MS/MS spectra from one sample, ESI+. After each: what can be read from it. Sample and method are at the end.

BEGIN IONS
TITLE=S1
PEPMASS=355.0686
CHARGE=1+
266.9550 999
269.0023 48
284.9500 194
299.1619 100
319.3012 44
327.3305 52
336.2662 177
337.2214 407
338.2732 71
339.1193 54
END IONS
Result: Likely siloxane background ion. A better scan would help confirm this. Retention time: 8.2 min.

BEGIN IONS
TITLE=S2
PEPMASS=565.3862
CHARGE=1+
235.0958 185 C13H15O4+
291.1581 588 C17H23O4+
307.1532 165 C17H23O5+
315.1583 299 C19H23O4+
339.1943 235 C22H27O3+
355.1895 632 C22H27O4+
357.2049 246 C22H29O4+
373.1996 999 C22H29O5+
423.2518 232 C27H35O4+
497.3258 266 C31H45O5+ (loss of C5H8)
END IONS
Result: Ion formula probably C36H53O5+. Class: Prenol lipids. Retention time: 8.2 min.

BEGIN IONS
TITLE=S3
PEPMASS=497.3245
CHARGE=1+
357.1771 66
373.2205 62
395.2793 66 C23H39O5+
413.2477 65 C29H33O2+ (loss of C2H12O3)
423.2426 124
429.2718 267
439.2057 61
441.2337 154
461.2916 222
479.3139 999 C31H43O4+ (loss of H2O)
END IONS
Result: Ion formula probably C31H45O5+. Retention time: 8.3 min.

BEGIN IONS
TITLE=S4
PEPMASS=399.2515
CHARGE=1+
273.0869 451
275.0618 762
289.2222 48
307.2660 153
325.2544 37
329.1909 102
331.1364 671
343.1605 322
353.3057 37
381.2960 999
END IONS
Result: Ion formula C25H35O4+; adduct and structure open. A better scan would help confirm this. Some main peaks are unassigned, so the spectrum may be mixed. Retention time: 8.3 min.

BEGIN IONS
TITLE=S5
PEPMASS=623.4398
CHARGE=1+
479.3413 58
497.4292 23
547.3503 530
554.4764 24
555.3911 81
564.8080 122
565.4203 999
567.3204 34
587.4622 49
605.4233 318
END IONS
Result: Ion formula probably C38H59N2O5+. Retention time: 8.4 min.

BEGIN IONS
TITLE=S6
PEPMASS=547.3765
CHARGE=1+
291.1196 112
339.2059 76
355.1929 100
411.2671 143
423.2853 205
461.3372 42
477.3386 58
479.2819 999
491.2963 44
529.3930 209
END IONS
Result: Ion formula probably C36H51O4+. Another ion of the same compound would help confirm this. Some main peaks are unassigned, so the spectrum may be mixed. Retention time: 8.4 min.

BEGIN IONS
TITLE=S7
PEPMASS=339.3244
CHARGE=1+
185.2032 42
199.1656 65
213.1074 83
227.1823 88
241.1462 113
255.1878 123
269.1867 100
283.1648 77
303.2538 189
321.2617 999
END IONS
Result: Ion formula probably C22H43O2+. Some main peaks are unassigned, so the spectrum may be mixed. Retention time: 8.4 min.

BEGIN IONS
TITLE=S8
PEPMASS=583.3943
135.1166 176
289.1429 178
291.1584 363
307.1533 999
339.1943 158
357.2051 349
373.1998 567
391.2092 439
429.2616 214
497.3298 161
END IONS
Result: Fragments with one fitting formula: 135.1166 C10H15+. Candidate ion formulas, none certain: C36H55O6+ (96% of fragment height). Retention time: 8.4 min.

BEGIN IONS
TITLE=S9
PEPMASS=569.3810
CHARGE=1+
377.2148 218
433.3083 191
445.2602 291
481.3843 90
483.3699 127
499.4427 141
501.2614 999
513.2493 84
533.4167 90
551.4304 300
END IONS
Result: Ion formula C35H53O6+; adduct and structure open. A better scan would help confirm this. Some main peaks are unassigned, so the spectrum may be mixed. Retention time: 8.4 min.

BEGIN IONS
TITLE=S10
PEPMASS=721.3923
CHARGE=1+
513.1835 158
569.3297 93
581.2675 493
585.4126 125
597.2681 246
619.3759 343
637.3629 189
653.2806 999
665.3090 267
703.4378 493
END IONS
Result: Ion formula probably C43H53N4O6+. Some main peaks are unassigned, so the spectrum may be mixed. Retention time: 8.5 min.

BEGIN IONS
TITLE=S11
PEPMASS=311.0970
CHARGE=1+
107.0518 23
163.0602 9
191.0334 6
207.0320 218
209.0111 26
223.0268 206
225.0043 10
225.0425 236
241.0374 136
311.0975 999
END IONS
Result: Likely siloxane background ion. Retention time: 8.5 min.

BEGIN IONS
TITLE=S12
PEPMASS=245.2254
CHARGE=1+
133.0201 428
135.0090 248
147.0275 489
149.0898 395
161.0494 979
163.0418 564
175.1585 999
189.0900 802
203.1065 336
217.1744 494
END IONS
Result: Ion formula C18H29+; adduct and structure open. A better scan would help confirm this. Some main peaks are unassigned, so the spectrum may be mixed. Retention time: 8.6 min.

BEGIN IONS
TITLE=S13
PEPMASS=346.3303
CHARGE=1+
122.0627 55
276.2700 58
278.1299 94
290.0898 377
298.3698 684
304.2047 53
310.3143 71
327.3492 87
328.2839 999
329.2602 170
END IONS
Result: Ion formula probably C20H44NO3+. Some main peaks are unassigned, so the spectrum may be mixed. Retention time: 8.6 min.

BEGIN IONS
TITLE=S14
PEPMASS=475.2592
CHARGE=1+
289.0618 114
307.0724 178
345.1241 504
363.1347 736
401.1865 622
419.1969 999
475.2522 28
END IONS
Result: Mass differences fit C4H8 to 419.1969. Candidate ion formulas, none certain: C27H40O5P+ (100% of fragment height). The first would be C27H39O5P as [M+H]+. Assuming C27H40O5P+: assigned ions: 419.1969 C23H32O5P+, 401.1865 C23H30O4P+, 363.1347 C19H24O5P+, 345.1241 C19H22O4P+, 307.0724 C15H16O5P+, 289.0618 C15H14O4P+. Retention time: 8.6 min.

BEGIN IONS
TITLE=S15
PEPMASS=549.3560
275.1270 136 C17H15N4+
277.1423 189
293.1375 102 C17H17N4O+
339.1584 115 C22H19N4+
355.1892 267 C23H23N4+
357.1689 999 C22H21N4O+
407.2209 182 C27H27N4+
425.2306 300 C27H29N4O+
481.2927 273 C31H37N4O+ (loss of C5H8)
549.3528 202 C36H45N4O+ (precursor)
END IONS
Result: Ion formula probably C36H45N4O+. A better scan would help confirm this. Retention time: 8.7 min.

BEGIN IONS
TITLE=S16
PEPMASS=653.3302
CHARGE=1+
275.1274 132
277.1060 217
279.1219 133
287.1273 150
293.1377 999
343.1896 145
359.1843 759
513.2100 223 C24H34N4NaO5S+
569.2775 129
585.2685 144 C28H42N4NaO6S+ (loss of C5H8)
END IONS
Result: Ion formula probably C33H50N4NaO6S+. A better scan would help confirm this. Retention time: 8.7 min.
Candidates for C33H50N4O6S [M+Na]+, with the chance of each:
- Remikiren, CC(C)(C)S(=O)(=O)CC(Cc1ccccc1)C(=O)NC(Cc1cnc[nH]1)C(=O)NC(CC1CCCCC1)C(O)C(O)C1CC1: 0.29
- something else: 0.71

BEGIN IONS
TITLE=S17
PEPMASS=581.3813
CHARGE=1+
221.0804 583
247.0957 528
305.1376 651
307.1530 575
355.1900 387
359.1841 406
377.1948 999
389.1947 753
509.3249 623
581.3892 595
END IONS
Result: Candidate ion formulas, none certain: C36H53O6+ (100% of fragment height). Assuming C36H53O6+: main product ions: 509.3249 C32H45O5+, 389.1947 C22H29O6+, 377.1948 C21H29O6+, 359.1841 C21H27O5+, 355.1900 C22H27O4+, 307.1530 C17H23O5+, 305.1376 C17H21O5+, 247.0957 C14H15O4+, 221.0804 C12H13O4+. Retention time: 8.7 min.

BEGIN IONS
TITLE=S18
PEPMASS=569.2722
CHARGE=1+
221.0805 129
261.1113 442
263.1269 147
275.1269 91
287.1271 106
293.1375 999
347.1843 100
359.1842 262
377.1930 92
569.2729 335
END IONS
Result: Candidate ion formulas, none certain: C32H41O9+ (100% of fragment height). The first would be C32H40O9 as [M+H]+. Assuming C32H41O9+: main product ions: 377.1930 C21H29O6+, 359.1842 C21H27O5+, 347.1843 C20H27O5+, 293.1375 C16H21O5+, 287.1271 C17H19O4+, 275.1269 C16H19O4+, 263.1269 C15H19O4+, 261.1113 C15H17O4+, 221.0805 C12H13O4+. Retention time: 8.8 min.

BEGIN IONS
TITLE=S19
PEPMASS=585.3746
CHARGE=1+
239.0907 59 C12H15O5+
275.1262 84 C16H19O4+
277.1061 173 C15H17O5+
279.1222 146 C15H19O5+
293.1376 999 C16H21O5+
317.1368 45 C18H21O5+
333.1685 92 C19H25O5+
347.1845 43 C20H27O5+
359.1841 238 C21H27O5+
501.2094 45
END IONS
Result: Ion formula probably C35H53O7+. Retention time: 8.8 min.

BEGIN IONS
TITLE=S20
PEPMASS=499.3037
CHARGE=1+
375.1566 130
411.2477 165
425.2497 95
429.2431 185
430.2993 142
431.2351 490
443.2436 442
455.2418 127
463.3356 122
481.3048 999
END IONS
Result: Ion formula probably C30H43O6+. A better scan would help confirm this. Some main peaks are unassigned, so the spectrum may be mixed. Retention time: 8.8 min.

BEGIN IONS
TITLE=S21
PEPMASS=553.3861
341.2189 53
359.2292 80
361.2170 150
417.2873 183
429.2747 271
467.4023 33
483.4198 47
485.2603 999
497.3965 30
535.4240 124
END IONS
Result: Ion formula C35H53O5+; adduct and structure open. A better scan would help confirm this. Some main peaks are unassigned, so the spectrum may be mixed. Retention time: 8.8 min.

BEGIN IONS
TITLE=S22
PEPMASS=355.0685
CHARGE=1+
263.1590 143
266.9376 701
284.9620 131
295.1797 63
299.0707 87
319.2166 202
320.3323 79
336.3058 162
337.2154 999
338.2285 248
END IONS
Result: Likely siloxane background ion. A better scan would help confirm this. Retention time: 8.9 min.

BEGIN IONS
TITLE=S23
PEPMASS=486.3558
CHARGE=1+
95.0848 112 C7H11+
109.1011 124 C8H13+
133.1007 999 C10H13+
134.1040 512
135.1165 93 C10H15+
147.1170 84 C11H15+
149.1314 124 C11H17+
241.1786 100 C14H25O3+
315.2307 513 C21H31O2+
362.2036 172
END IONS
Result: C30H48NO4+; most likely C30H44O4 as [M+NH4]+. No structure assigned. Retention time: 8.9 min.

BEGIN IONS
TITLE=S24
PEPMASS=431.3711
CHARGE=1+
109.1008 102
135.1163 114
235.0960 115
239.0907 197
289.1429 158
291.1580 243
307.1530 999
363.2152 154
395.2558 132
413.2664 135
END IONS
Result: Ion formula probably C25H51O5+. Another ion of the same compound would help confirm this. Some main peaks are unassigned, so the spectrum may be mixed. Retention time: 9.0 min.

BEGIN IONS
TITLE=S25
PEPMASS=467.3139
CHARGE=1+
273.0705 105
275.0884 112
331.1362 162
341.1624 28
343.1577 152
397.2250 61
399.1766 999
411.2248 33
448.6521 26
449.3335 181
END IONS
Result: Ion formula C30H43O4+; adduct and structure open. A better scan would help confirm this. Some main peaks are unassigned, so the spectrum may be mixed. Retention time: 9.0 min.

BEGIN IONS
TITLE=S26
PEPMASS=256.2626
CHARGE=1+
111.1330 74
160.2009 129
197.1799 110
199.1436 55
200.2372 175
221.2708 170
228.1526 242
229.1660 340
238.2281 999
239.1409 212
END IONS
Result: Ion formula C16H34NO+; adduct and structure open. Some main peaks are unassigned, so the spectrum may be mixed. Retention time: 9.0 min.

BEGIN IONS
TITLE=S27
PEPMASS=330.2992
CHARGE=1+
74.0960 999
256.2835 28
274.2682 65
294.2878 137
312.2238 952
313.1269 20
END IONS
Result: Ion formula C19H40NO3+; adduct and structure open. Retention time: 9.0 min.

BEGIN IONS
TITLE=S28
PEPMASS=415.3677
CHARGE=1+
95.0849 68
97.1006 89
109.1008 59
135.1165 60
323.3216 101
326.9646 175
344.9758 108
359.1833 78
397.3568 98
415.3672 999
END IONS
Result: Ion formula probably C25H49O4+. What was isolated is the M+2 isotope of that ion. Retention time: 9.0 min.

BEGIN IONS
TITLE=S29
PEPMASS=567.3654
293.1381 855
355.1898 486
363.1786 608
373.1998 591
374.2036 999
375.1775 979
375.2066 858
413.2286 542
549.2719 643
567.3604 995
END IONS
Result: No confident match or formula. Retention time: 9.0 min.

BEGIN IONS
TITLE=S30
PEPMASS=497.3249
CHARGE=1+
104.1065 999
105.1099 225
184.0728 219 C9H12O4+•
221.0803 211 C12H13O4+
289.1423 173 C17H21O4+
291.1586 239 C17H23O4+
373.1997 176 C22H29O5+
441.2633 214 C27H37O5+ (loss of C4H8)
479.3143 235 C31H43O4+ (loss of H2O)
497.3268 606 C31H45O5+ (precursor)
END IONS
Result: Ion formula C31H45O5+; adduct and structure open. Retention time: 9.1 min.

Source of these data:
Source given for the study: soil microbial community
Acquired on: LTQ Orbitrap Velos Pro
Time: 10 min after wet-up
Treatment: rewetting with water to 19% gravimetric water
Material: arid grassland soil
Method: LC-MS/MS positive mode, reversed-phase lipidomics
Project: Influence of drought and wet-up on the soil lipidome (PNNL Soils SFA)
